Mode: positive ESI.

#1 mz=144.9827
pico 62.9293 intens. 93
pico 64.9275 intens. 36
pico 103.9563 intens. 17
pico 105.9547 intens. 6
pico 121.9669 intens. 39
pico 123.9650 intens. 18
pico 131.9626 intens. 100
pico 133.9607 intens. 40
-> Reads as inorganic or metal-containing ion. RT 1593 s.

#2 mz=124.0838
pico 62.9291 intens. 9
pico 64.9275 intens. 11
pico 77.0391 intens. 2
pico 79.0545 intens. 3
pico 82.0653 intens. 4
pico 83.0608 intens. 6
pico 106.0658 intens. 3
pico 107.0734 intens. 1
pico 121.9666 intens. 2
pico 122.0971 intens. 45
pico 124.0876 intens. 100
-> Not annotated. RT 1594 s.

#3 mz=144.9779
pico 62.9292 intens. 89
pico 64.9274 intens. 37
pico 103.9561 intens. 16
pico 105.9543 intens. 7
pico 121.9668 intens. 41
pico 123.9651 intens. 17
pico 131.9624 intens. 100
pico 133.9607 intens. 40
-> Reads as inorganic or metal-containing ion. RT 1596 s.

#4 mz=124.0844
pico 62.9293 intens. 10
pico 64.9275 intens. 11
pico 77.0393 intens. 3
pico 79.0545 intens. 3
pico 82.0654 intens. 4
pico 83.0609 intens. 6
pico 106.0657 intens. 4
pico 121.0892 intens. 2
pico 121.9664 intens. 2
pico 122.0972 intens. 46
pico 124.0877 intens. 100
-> Not annotated. RT 1597 s.

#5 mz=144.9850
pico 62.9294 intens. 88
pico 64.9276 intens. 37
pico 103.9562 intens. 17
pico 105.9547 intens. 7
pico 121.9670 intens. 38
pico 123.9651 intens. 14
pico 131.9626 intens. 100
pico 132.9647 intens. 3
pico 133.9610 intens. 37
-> Reads as inorganic or metal-containing ion. RT 1602 s.

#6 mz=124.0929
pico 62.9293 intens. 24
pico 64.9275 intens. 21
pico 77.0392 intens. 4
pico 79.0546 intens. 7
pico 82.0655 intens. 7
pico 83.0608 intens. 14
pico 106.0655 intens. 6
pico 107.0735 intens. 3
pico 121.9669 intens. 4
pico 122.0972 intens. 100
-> No annotation. RT 1603 s.

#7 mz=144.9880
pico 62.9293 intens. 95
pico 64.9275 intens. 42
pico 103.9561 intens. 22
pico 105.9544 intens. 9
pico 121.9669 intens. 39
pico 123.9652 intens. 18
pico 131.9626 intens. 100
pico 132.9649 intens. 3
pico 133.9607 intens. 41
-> Reads as inorganic or metal-containing ion. RT 1603 s.

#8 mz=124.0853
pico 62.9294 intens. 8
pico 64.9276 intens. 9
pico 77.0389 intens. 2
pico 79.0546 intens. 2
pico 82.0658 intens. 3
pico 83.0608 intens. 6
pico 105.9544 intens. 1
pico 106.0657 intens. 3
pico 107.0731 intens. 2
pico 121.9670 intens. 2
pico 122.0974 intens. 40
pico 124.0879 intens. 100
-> Fragments with one fitting formula: 77.0389 C6H5+. RT 1604 s.

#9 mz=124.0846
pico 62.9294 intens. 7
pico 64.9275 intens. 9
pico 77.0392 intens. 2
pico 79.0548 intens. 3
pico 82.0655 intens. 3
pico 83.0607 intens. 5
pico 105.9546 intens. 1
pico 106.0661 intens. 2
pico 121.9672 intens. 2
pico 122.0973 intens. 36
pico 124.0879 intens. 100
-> No confident match or formula. RT 1606 s.

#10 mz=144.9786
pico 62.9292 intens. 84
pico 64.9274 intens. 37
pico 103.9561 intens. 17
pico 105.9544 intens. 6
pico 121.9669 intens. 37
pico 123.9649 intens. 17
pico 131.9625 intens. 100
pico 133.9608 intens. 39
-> Reads as inorganic or metal-containing ion. RT 1608 s.

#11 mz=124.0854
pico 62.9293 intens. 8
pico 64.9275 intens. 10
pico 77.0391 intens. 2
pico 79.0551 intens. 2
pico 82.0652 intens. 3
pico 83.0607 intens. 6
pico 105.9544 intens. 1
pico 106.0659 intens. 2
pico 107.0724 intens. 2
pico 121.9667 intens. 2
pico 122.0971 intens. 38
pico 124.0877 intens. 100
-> Fragments with one fitting formula: 83.0607 C4H7N2+, 82.0652 C5H8N+, 77.0391 C6H5+. RT 1614 s.

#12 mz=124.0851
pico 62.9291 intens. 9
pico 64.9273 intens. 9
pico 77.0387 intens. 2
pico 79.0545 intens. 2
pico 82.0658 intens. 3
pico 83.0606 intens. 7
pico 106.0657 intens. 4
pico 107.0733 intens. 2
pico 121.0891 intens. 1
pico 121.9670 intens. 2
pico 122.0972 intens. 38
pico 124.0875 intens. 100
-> Fragments with one fitting formula: 83.0606 C4H7N2+, 77.0387 C6H5+. RT 1615 s.

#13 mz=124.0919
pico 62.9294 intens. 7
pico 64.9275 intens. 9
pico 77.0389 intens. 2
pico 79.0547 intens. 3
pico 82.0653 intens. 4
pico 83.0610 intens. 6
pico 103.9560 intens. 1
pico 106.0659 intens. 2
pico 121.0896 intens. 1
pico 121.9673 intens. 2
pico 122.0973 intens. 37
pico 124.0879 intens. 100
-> No annotation. RT 1618 s.

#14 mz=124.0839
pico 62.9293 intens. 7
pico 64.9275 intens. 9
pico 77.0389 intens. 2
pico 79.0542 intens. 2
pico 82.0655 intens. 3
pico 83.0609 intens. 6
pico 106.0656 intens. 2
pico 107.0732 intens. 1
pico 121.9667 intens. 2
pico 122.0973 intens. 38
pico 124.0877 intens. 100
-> No annotation. RT 1620 s.

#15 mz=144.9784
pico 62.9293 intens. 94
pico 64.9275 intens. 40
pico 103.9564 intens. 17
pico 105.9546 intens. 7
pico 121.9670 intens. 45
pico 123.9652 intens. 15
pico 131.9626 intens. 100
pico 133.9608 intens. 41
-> Reads as inorganic or metal-containing ion. RT 1622 s.

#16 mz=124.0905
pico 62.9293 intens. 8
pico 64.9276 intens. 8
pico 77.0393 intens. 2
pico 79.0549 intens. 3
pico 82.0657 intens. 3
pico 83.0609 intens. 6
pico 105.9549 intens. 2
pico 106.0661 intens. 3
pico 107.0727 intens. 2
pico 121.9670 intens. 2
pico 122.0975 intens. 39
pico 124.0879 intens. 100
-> Fragments with one fitting formula: 79.0549 C6H7+. RT 1623 s.

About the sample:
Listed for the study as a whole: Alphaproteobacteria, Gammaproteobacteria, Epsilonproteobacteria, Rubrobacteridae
Acquired on: maXis
Material: bacterial cells
Method: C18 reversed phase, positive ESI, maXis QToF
Extract: acetone extract of biomass
Project: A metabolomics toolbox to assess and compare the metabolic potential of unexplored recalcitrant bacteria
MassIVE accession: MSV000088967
